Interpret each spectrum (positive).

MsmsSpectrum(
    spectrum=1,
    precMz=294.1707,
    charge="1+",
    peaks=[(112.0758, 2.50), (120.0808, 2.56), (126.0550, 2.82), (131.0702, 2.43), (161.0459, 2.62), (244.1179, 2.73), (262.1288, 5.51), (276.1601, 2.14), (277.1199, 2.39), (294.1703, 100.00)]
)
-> Mass differences fit H2O to 276.1601. Main product ions: 126.0550 C6H8NO2+, 120.0808 C8H10N+. Tentative composition C16H24NO4+. (p = 0.78). tR 2.3 min.

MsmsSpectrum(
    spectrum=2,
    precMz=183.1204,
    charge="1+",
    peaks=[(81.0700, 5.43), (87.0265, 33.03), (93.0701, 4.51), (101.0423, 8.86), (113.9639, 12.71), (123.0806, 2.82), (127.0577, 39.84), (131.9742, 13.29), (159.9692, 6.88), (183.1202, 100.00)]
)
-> Mass differences fit C4H8 to 127.0577. Peaks explained: 127.0577 C7H11S+, 101.0423 C5H9S+, 87.0265 C4H7S+. Tentative composition C11H19S+. (p = 0.76). tR 2.4 min.

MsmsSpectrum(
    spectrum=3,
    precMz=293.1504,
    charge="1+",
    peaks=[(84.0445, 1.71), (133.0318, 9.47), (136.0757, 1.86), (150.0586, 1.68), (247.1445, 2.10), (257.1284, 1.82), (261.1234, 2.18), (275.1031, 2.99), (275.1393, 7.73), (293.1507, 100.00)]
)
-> Mass differences fit H2O to 275.1393, CH4O to 261.1234, 2 H2O to 257.1284, CH2O2 to 247.1445. Composition C15H21N2O4+; not identified further. A better scan would help confirm this. (p = 0.92). tR 2.4 min.

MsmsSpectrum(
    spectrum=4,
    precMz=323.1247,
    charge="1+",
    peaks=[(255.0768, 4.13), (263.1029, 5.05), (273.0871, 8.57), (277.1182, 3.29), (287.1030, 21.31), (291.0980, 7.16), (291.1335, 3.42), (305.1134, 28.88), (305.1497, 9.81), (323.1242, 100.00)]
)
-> Mass differences fit H2O to 305.1134, CH4O to 291.0980, 2 H2O to 287.1030, C2H4O2 to 263.1029. Peaks explained: 305.1134 C15H17N2O5+, 287.1030 C15H15N2O4+, 273.0871 C14H13N2O4+. C15H19N2O6+; most likely C15H18N2O6 as [M+H]+. No structure assigned. (p = 0.89). tR 2.5 min.

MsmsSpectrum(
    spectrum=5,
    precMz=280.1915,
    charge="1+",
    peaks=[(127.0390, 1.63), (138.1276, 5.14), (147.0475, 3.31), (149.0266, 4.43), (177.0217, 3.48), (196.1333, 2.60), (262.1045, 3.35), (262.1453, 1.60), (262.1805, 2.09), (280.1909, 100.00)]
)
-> Mass differences fit H2O to 262.1805. Fragments with one fitting formula: 138.1276 C9H16N+, 127.0390 C6H7O3+. Formula: undetermined. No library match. tR 2.6 min.

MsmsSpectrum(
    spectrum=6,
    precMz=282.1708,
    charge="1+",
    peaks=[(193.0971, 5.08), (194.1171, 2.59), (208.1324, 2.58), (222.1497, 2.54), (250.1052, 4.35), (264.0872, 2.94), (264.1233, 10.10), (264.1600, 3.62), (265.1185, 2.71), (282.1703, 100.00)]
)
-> Mass differences fit H2O to 264.1600, C2H4O2 to 222.1497. C15H24NO4+; most likely C15H23NO4 as [M+H]+. No structure assigned. tR 2.9 min.

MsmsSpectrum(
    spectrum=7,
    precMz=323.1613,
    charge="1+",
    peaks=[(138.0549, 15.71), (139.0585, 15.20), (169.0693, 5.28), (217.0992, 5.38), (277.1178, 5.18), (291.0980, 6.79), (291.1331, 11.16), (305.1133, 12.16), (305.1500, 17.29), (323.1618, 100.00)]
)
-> Mass differences fit H2O to 305.1500. Tentative composition C16H23N2O5+. A better scan would help confirm this. (p = 0.80). tR 2.9 min.

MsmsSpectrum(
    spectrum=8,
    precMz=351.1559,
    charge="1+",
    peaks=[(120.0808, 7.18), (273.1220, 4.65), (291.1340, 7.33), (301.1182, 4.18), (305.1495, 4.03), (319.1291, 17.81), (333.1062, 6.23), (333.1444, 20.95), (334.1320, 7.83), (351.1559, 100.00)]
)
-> Mass differences fit H2O to 333.1444, CH4O to 319.1291, CH2O2 to 305.1495, C2H4O2 to 291.1340. Assigned ions: 333.1444 C17H21N2O5+, 319.1291 C16H19N2O5+, 291.1340 C15H19N2O4+, 120.0808 C8H10N+. Tentative composition C17H23N2O6+. (p = 0.75). tR 2.9 min.

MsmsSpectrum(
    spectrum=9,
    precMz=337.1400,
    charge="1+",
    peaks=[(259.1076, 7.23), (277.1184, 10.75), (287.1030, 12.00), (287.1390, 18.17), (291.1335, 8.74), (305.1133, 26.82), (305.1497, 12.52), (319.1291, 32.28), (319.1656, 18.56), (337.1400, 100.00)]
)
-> Mass differences fit H2O to 319.1291, CH4O to 305.1133, CH2O2 to 291.1335, C2H4O2 to 277.1184. Fragments: 319.1291 C16H19N2O5+, 305.1133 C15H17N2O5+, 287.1030 C15H15N2O4+. Tentative composition C16H21N2O6+. (p = 0.81). tR 3.0 min.

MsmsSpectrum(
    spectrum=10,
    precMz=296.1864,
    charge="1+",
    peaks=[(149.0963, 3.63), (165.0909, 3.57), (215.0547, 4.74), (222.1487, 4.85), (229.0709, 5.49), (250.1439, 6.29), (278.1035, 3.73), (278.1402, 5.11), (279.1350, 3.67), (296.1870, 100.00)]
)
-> Mass differences fit C2H6O to 250.1439. Tentative composition C16H26NO4+. (p = 0.56). tR 3.0 min.

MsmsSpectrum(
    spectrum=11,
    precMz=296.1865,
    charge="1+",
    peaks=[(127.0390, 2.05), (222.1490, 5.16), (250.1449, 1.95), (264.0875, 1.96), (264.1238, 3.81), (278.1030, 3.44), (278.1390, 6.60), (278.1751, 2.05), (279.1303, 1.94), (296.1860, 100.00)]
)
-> Mass differences fit H2O to 278.1751, C2H6O to 250.1449. Tentative composition C16H26NO4+. A better scan would help confirm this. tR 3.2 min.

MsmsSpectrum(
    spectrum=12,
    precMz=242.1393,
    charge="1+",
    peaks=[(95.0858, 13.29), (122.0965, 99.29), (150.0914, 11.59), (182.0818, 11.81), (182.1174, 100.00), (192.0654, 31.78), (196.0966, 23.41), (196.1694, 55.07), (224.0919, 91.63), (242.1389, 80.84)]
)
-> Mass differences fit C2H6O to 196.0966, C2H4O2 to 182.1174. Tentatively C=C(C)C1CNC(C(=O)OC)C1CC(=O)OC (C12H19NO4, [M+H]+). Class: Carboxylic acids and derivatives. (p = 0.56). tR 3.2 min.
Candidates for C12H19NO4 [M+H]+, with the chance of each: C=C(C)C1CNC(C(=O)OC)C1CC(=O)OC (0.56); something else (0.44)

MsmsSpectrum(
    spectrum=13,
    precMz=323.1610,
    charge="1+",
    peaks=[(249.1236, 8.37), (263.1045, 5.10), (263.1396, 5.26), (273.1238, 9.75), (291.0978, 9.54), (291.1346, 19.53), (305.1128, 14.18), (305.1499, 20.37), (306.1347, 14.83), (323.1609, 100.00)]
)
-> Mass differences fit NH3 to 306.1347, H2O to 305.1499, CH4O to 291.1346, C2H4O2 to 263.1396. Tentative composition C16H23N2O5+. (p = 0.81). tR 3.2 min.

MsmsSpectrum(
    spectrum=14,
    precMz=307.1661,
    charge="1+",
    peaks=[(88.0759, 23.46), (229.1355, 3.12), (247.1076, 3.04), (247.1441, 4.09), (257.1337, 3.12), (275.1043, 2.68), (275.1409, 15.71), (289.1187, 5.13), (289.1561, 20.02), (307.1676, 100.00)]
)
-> Mass differences fit H2O to 289.1561, CH4O to 275.1409, C2H4O2 to 247.1441. Fragments with one fitting formula: 88.0759 C4H10NO+. Formula: undetermined. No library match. tR 3.2 min.

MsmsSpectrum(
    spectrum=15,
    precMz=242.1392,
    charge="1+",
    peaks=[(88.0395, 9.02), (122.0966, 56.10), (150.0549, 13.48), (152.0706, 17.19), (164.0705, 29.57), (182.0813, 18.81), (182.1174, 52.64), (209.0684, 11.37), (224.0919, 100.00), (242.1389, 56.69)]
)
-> Mass differences fit C2H4O2 to 182.1174. C12H20NO4+; most likely C12H19NO4 as [M+H]+. No structure assigned. A better scan would help confirm this. (p = 0.70). tR 3.3 min.

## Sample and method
Listed for the study as a whole: environmental samples, Synechococcus
Acquired on: Q Exactive
Method: positive mode, Q Exactive, MS2 DDA
Material: marine DOM extract with 5 ug/mL algae extract added
Dataset: DOM LCMS Interlab Ring Trial - Lab 2
Repository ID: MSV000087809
